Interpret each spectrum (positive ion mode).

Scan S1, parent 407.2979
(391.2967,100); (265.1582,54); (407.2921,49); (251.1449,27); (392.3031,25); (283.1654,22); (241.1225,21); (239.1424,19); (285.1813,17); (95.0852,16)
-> Formula candidates: C28H39O2+ (58% of fragment height); C20H43N2O4S+ (67% of fragment height). Low-mass fragments fit 95.0852 C7H11+. Elutes at 11.0 min.

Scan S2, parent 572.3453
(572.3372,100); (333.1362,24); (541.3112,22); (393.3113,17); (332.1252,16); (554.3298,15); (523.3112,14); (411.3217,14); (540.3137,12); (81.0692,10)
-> Neutral losses: H2O to 554.3298, CH4O to 540.3137. Low-mass fragments fit 81.0692 C6H9+. Elutes at 11.5 min.

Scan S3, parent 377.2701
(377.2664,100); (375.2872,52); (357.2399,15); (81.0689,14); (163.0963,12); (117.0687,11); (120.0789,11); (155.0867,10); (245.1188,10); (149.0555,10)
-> Unknown. Elutes at 10.2 min.

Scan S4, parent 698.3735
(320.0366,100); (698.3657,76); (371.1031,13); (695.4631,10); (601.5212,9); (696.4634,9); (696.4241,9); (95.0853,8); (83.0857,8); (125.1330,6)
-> Low-mass fragments fit 125.1330 C9H17+, 95.0853 C7H11+, 83.0857 C6H11+. Elutes at 11.2 min.

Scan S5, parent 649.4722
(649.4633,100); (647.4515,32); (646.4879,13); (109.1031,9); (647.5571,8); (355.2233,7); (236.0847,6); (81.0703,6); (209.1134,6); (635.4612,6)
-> Low-mass fragments fit 81.0703 C6H9+. Elutes at 11.7 min.

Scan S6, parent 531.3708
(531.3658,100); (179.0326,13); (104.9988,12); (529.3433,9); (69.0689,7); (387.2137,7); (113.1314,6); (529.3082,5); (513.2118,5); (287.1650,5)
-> Tentative composition C30H52NaO6+. Another ion of the same compound would help confirm this. Elutes at 10.9 min.

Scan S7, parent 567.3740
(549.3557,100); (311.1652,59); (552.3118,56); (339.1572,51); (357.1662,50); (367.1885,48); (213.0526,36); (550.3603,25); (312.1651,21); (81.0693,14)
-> Tentative composition C35H51O6+. (p = 0.58). Elutes at 10.4 min.
Peaks: 549.3557 C35H49O5+ (loss of H2O) | 367.1885 C23H27O4+ | 339.1572 C21H23O4+ | 311.1652 C20H23O3+ | 81.0693 C6H9+

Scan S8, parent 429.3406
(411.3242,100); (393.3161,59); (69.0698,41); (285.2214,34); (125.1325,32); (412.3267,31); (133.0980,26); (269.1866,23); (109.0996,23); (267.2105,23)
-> Ion C28H45O3+, likely [M+H]+ of C28H44O3; structure open. (p = 0.84). Elutes at 11.6 min.
Candidates for C28H44O3 [M+H]+, with the chance of each: CC(C)C(C)C=CC(C)C1CCC2C3=CC(O)C45CC(O)CCC4(C)C3(CCC21C)O5: 7% | 3beta,5alpha-dihydroxyergosta-7,22-dien-6-one, CC(C)C(C)C=CC(C)C1CCC2C3=CC(=O)C4(O)CC(O)CCC4(C)C3CCC21C: 4% | 5beta,6beta-epoxy-ergosta-8(14),22-diene-3beta,7beta-diol, CC(C)C(C)C=CC(C)C1CCC2=C3C(O)C4OC45CC(O)CCC5(C)C3CCC21C: 4% | something else: 85%
Peaks: 411.3242 C28H43O2+ (loss of H2O) | 393.3161 C28H41O+ (loss of 2 H2O) | 285.2214 C20H29O+ (loss of C8H16O2) | 267.2105 C20H27+ (loss of C8H18O3) | 125.1325 C9H17+ | 69.0698 C5H9+

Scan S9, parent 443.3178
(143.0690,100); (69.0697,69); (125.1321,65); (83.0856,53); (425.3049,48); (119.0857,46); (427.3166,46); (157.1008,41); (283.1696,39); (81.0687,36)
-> Low-mass fragments fit 157.1008 C12H13+, 125.1321 C9H17+, 119.0857 C9H11+, 83.0856 C6H11+, 69.0697 C5H9+. Elutes at 11.2 min.

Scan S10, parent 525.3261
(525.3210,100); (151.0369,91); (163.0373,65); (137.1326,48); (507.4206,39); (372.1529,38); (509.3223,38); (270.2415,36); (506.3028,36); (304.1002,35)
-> Low-mass fragments fit 137.1326 C10H17+. Elutes at 10.2 min.

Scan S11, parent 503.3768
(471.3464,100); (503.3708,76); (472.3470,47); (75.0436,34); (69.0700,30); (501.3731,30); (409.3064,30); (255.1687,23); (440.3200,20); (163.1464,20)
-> Tentative composition C31H51O5+. Some main peaks are unassigned, so the spectrum may be mixed. Elutes at 11.6 min.

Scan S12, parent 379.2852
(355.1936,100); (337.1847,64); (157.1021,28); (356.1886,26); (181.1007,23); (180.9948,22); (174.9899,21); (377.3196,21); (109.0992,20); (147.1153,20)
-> Unknown. Elutes at 10.8 min.

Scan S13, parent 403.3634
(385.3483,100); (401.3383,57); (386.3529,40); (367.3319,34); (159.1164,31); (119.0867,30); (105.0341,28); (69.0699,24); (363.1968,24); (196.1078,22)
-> Tentative composition C27H47O2+. Elutes at 10.9 min.

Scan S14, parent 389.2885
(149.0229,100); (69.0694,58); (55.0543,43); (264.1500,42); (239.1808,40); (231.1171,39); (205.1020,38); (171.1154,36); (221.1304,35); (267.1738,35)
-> Low-mass fragments fit 69.0694 C5H9+, 55.0543 C4H7+. Elutes at 11.6 min.

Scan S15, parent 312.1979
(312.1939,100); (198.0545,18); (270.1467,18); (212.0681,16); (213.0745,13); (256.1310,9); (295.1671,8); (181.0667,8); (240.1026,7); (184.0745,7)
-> Neutral losses: NH3 to 295.1671, C3H6 to 270.1467, C4H8 to 256.1310. Elutes at 10.2 min.

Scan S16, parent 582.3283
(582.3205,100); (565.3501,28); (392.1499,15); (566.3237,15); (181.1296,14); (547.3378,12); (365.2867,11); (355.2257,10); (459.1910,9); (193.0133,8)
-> No confident match or formula. Elutes at 10.5 min.

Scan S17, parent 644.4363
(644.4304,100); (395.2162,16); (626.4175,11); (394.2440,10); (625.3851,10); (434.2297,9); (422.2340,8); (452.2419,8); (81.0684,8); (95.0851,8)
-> Neutral losses: H2O to 626.4175. Low-mass fragments fit 95.0851 C7H11+. Elutes at 11.0 min.

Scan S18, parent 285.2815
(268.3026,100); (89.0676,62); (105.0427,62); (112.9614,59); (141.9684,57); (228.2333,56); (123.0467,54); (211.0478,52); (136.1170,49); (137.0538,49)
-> Tentative composition C18H37O2+. Elutes at 11.5 min.

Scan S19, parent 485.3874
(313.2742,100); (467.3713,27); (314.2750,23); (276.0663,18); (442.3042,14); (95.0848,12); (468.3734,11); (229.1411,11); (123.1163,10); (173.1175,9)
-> Tentative composition C28H53O6+. Elutes at 11.4 min.
Peaks: 467.3713 C28H51O5+ (loss of H2O) | 313.2742 C19H37O3+ (loss of C9H16O3) | 173.1175 C9H17O3+ | 123.1163 C9H15+ | 95.0848 C7H11+

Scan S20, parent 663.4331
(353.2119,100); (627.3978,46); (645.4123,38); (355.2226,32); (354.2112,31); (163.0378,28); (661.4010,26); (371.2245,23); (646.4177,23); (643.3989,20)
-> Neutral losses: H2O to 645.4123. Elutes at 10.2 min.

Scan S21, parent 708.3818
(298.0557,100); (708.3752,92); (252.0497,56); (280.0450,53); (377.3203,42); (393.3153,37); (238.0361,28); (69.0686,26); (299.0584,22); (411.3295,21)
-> Low-mass fragments fit 69.0686 C5H9+. Elutes at 10.3 min.

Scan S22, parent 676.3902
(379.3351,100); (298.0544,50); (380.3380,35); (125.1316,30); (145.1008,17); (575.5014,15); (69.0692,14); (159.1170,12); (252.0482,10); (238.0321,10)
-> Low-mass fragments fit 159.1170 C12H15+, 145.1008 C11H13+, 125.1316 C9H17+, 69.0692 C5H9+. Elutes at 11.2 min.

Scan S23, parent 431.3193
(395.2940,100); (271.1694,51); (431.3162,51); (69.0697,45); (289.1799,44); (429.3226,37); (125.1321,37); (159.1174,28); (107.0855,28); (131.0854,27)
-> Tentative composition C27H43O4+. (p = 0.89). Elutes at 10.8 min.
Peaks: 431.3162 C27H43O4+ (precursor) | 395.2940 C27H39O2+ (loss of 2 H2O) | 289.1799 C18H25O3+ (loss of C9H18O) | 271.1694 C18H23O2+ (loss of C9H20O2) | 159.1174 C12H15+ | 131.0854 C10H11+ | 125.1321 C9H17+ | 107.0855 C8H11+ | 69.0697 C5H9+

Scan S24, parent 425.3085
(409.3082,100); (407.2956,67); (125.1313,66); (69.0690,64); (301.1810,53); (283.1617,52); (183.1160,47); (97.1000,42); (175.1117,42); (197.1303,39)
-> Tentative composition C28H41O3+. (p = 0.84). Elutes at 10.3 min.
Peaks: 407.2956 C28H39O2+ (loss of H2O) | 301.1810 C19H25O3+ (loss of C9H16) | 183.1160 C14H15+ | 175.1117 C12H15O+ | 125.1313 C9H17+ | 97.1000 C7H13+ | 69.0690 C5H9+

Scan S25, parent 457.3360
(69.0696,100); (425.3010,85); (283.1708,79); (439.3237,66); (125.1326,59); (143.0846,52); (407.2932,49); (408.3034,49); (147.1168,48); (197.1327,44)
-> Ion C29H45O4+, likely [M+H]+ of C29H44O4; structure open. Elutes at 11.1 min.

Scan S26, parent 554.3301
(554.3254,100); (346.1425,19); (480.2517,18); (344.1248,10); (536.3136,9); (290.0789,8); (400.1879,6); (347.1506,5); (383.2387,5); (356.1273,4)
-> Neutral losses: H2O to 536.3136. Elutes at 10.2 min.

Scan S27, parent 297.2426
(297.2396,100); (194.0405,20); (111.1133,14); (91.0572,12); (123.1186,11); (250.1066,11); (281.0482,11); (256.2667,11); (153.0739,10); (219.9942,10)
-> Unassigned. Elutes at 10.4 min.

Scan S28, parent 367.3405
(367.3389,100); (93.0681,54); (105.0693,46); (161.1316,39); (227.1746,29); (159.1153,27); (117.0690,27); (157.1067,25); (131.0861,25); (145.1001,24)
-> Low-mass fragments fit 161.1316 C12H17+, 131.0861 C10H11+, 117.0690 C9H9+, 105.0693 C8H9+. Elutes at 10.9 min.

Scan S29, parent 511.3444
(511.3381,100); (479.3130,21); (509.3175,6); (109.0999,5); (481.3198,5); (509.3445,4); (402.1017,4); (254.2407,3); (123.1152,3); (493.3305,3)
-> Tentative composition C30H48NaO5+. (p = 0.70). Elutes at 11.1 min.
Peaks: 511.3381 C30H48NaO5+ (precursor) | 493.3305 C30H46NaO4+ (loss of H2O) | 479.3130 C29H44NaO4+ (loss of CH4O) | 109.0999 C8H13+

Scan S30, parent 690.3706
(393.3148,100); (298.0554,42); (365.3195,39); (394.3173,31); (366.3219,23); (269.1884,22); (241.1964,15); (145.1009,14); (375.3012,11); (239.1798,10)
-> Low-mass fragments fit 145.1009 C11H13+. Elutes at 10.5 min.

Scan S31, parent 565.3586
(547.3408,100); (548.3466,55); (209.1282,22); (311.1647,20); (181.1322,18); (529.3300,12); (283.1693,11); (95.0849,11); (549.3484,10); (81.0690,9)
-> Neutral losses: H2O to 547.3408, 2 H2O to 529.3300. Low-mass fragments fit 95.0849 C7H11+. Elutes at 11.1 min.

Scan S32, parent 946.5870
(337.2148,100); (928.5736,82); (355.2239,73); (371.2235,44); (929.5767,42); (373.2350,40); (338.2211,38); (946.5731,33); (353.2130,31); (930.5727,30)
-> Unassigned. Elutes at 10.5 min.

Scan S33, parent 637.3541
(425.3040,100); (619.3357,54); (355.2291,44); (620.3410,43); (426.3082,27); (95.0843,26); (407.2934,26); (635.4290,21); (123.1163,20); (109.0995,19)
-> Neutral losses: H2O to 619.3357. Low-mass fragments fit 123.1163 C9H15+. Elutes at 10.2 min.

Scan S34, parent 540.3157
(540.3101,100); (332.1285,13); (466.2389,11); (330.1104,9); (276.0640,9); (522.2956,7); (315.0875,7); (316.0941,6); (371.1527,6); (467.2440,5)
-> No confident match or formula. Elutes at 10.6 min.

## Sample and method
Source: Stachybotrys
Mass spectrometer: Xevo G2 Q-Tof
Dataset: Stachybotrys at
Tags: spirolactans
MassIVE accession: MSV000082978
